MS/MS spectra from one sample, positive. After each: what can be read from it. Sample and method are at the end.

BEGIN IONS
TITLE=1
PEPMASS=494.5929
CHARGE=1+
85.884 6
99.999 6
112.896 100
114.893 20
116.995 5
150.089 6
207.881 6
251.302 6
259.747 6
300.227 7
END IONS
Likely inorganic or metal-containing ion. Confidence 0.65. Retention 1.9 min.

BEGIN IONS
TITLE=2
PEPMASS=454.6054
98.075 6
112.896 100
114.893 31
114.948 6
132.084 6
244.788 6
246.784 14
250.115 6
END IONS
Likely inorganic or metal-containing ion. Confidence 0.65. Retention 2.0 min.

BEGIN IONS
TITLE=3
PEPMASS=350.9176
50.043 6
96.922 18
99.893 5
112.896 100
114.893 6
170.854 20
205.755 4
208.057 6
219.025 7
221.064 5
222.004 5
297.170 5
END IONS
Likely inorganic or metal-containing ion. Confidence 0.80. Retention 2.3 min.

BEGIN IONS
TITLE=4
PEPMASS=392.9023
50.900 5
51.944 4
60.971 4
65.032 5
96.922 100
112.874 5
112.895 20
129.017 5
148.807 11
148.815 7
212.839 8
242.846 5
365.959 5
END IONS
Likely inorganic or metal-containing ion. Confidence 0.80. Retention 2.5 min.

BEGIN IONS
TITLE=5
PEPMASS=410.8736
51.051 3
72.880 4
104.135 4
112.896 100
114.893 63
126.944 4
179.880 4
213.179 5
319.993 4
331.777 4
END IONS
Likely inorganic or metal-containing ion. Confidence 0.65. Retention 2.6 min.

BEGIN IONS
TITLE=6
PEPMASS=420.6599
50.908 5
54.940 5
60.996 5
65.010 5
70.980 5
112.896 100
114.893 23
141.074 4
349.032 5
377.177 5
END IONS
Likely inorganic or metal-containing ion. Confidence 0.65. Retention 2.7 min.

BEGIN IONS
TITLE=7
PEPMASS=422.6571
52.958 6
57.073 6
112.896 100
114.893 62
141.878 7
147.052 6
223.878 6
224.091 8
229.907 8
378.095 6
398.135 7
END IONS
Likely inorganic or metal-containing ion. Confidence 0.65. Retention 2.7 min.

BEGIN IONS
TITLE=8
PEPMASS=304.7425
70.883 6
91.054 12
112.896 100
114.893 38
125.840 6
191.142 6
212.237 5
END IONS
Likely inorganic or metal-containing ion. Confidence 0.65. Retention 2.7 min.

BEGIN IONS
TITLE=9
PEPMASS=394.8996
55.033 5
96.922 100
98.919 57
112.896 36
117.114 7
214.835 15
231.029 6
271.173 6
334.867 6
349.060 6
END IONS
Losses from the precursor: C6H12O6 to 214.835. By mass alone: 117.114 C4H13N4+. Formula: undetermined. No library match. Retention 2.7 min.

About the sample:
Instrument: Thermo Fusion
Material: metabolite standards
Method: positive ion mode
Run type: standard
Title: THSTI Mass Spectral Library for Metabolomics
